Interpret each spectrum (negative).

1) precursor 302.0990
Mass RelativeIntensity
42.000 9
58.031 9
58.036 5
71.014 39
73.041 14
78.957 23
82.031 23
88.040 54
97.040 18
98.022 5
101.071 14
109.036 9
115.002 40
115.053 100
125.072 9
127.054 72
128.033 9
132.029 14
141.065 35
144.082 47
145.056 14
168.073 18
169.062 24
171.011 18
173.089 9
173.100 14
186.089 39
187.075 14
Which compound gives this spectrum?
C11H16N3O7-; most likely C11H17N3O7 as [M-H]-. No structure assigned. Retention 6.9 min.

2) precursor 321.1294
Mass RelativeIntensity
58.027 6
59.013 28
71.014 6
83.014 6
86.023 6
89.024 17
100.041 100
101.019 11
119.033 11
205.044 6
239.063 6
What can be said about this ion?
Small ions: 100.041 C4H6NO2-, 89.024 C3H5O3-, 83.014 C4H3O2-, 71.014 C3H3O2-, 59.013 C2H3O2-. Formula candidates: C16H21N2O3S- (score 0.09, explains 80%). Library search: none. Retention 6.9 min.

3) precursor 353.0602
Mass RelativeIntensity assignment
40.019 3
58.032 10
74.024 19 C2H4NO2-
85.041 3
99.056 30 C4H7N2O-
100.006 3
102.004 1
131.049 7
143.046 98 C5H7N2O3-
160.007 2
175.018 17 C5H7N2O3S-
177.035 100 C5H9N2O3S-
What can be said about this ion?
[M-H]- of C10H18N4O6S2; a weak lead is Cys-Gly disulfide, NC(CSSCC(N)C(=O)NCC(=O)O)C(=O)NCC(=O)O or something close to it. Retention 7.0 min.
Structure candidates for C10H18N4O6S2 [M-H]-, most likely first: Cys-Gly disulfide, NC(CSSCC(N)C(=O)NCC(=O)O)C(=O)NCC(=O)O: 68%; other: 32%

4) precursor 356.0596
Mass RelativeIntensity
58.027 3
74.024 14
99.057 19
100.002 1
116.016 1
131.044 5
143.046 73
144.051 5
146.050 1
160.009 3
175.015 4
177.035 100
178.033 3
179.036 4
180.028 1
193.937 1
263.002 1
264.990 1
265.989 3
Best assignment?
Small ions: 99.057 C4H7N2O-, 74.024 C2H4NO2-. No formula scored well. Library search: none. The spectrum may be mixed. Retention 6.9 min.

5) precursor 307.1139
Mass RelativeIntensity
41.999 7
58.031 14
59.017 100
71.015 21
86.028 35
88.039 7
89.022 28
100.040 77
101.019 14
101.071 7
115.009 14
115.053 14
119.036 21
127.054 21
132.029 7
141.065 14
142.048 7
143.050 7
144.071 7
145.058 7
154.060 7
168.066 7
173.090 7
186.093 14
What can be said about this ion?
C11H19N2O8-; most likely C11H20N2O8 as [M-H]-. No structure assigned. Some main peaks are unassigned, so the spectrum may be mixed. Retention 6.9 min.

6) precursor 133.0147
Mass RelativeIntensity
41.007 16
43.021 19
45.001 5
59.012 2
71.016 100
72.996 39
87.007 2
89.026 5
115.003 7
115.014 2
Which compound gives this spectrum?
Ion formula C4H5O5-; adduct and structure open. This scan alone may not settle the call. Some main peaks are unassigned, so the spectrum may be mixed. Retention 6.9 min.

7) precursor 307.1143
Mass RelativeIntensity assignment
41.999 5 CNO-
58.028 5
59.014 100 C2H3O2-
71.013 5 C3H3O2-
78.962 55
82.030 5 C4H4NO-
83.014 10 C4H3O2-
86.023 24
89.025 19 C3H5O3-
96.966 5
100.041 75 C4H6NO2-
101.026 24
119.036 19 C4H7O4-
128.035 5 C5H6NO3-
142.060 5
154.058 10
171.006 44
225.112 5
Best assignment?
C11H19N2O8-; most likely C11H20N2O8 as [M-H]-. No structure assigned. Retention 6.9 min.
Structure candidates for C11H20N2O8 [M-H]-, most likely first: Tn Antigen, CC(=O)NC1C(OCC(N)C(=O)O)OC(CO)C(O)C1O: 25%; other: 75%

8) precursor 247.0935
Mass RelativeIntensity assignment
41.997 5
56.053 5
59.012 12
59.019 5
71.016 5
73.038 9
74.024 100 C2H4NO2-
82.029 12 C4H4NO-
84.043 7
84.047 12 C4H6NO-
85.045 9
86.060 5 C4H8NO-
97.076 5
99.056 5 C4H7N2O-
102.058 69
110.022 5
112.029 7
113.077 9
115.089 12
118.055 25
123.058 7
125.075 9
128.036 77 C5H6NO3-
139.051 14 C6H7N2O2-
141.067 48 C6H9N2O2-
146.048 12
159.074 7
185.055 17
Annotation?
[M-H]- of C9H16N2O6; a weak lead is Glu-Thr, CC(O)C(NC(=O)C(N)CCC(=O)O)C(=O)O or something close to it. Retention 7.0 min.
Structure candidates for C9H16N2O6 [M-H]-, most likely first: Glu-Thr, CC(O)C(NC(=O)C(N)CCC(=O)O)C(=O)O: 22%; other: 78%

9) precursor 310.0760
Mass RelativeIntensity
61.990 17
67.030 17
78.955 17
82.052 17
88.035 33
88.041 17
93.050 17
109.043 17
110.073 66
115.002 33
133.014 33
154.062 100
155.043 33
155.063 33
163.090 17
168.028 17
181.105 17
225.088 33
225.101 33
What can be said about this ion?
Small ions: 88.041 C3H6NO2-, 67.030 C3H3N2-. No formula scored well. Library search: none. Retention 6.9 min.

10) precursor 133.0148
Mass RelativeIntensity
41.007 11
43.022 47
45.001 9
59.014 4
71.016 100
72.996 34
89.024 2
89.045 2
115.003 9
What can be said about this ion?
Ion formula C4H5O5-; adduct and structure open. This scan alone may not settle the call. Some main peaks are unassigned, so the spectrum may be mixed. Retention 7.0 min.

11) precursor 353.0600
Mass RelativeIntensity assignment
40.022 4
58.029 8 C2H4NO-
74.024 22 C2H4NO2-
85.038 1
86.026 1
97.040 1
99.054 29
100.005 3
102.003 1
131.049 5
143.044 96
144.056 1
160.006 2
175.018 11 C5H7N2O3S-
177.034 100 C5H9N2O3S-
263.002 1
Annotation?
[M-H]- of C10H18N4O6S2; a weak lead is Cys-Gly disulfide, NC(CSSCC(N)C(=O)NCC(=O)O)C(=O)NCC(=O)O or something close to it. Retention 6.9 min.
Structure candidates for C10H18N4O6S2 [M-H]-, most likely first: Cys-Gly disulfide, NC(CSSCC(N)C(=O)NCC(=O)O)C(=O)NCC(=O)O: 68%; other: 32%

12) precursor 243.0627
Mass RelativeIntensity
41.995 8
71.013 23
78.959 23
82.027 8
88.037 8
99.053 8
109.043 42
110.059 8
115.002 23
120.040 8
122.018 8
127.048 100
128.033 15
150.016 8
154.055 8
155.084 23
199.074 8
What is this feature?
Ion formula C9H11N2O6-; adduct and structure open. This scan alone may not settle the call. Retention 6.9 min.

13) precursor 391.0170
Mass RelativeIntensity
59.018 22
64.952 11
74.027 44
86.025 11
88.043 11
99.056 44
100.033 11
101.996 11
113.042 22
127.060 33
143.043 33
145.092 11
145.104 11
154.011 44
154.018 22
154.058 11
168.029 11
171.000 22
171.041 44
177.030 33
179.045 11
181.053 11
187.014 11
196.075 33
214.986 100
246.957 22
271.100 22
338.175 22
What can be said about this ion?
Mass differences fit C6H8O6 to 214.986. Small ions: 86.025 C3H4NO2-. No formula scored well. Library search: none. The spectrum may be mixed. Retention 6.9 min.

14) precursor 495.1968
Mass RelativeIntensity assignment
89.029 11
100.040 23 C4H6NO2-
113.035 11 C4H5N2O2-
114.051 11
119.033 23
133.009 11
143.041 11
165.066 11 C8H9N2O2-
195.042 11 C8H7N2O4-
196.988 11
199.014 34
200.064 11
214.081 45
230.072 11 C15H8N3-
230.991 23
244.088 34 C16H10N3-
256.082 23 C11H14NO6-
274.100 34
293.073 11
375.032 100
376.043 11
378.135 11 C10H24N3O12-
408.147 11
435.162 11 C17H27N2O11- (CH4N2O lost)
451.164 11
465.180 45
466.174 11
477.172 11
Annotation?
Ion formula probably C18H31N4O12-. This ion alone may not settle the call. Retention 6.9 min.

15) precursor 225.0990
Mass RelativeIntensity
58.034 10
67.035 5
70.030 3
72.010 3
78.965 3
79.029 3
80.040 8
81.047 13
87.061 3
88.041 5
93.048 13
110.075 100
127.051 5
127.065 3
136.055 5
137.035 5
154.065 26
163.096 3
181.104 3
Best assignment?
Ion formula C9H13N4O3-; adduct and structure open. Some main peaks are unassigned, so the spectrum may be mixed. Retention 6.9 min.

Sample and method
Organism: Homo sapiens
Mass spectrometer: ABI Sciex 6600 TripleTOF
Preparation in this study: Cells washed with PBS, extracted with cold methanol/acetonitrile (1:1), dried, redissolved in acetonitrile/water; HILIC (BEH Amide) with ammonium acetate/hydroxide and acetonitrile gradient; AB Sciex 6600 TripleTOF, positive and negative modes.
Material: Cultured cells
Strain: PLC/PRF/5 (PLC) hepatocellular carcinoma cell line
Genotype: wild type
Run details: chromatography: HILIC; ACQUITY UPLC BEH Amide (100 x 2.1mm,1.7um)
Study: A Mammalian Conserved Circular RNA CircLARP2 Regulates Hepatocellular Carcinoma Metastasis and Lipid Metabolism (Part 1)
Accession: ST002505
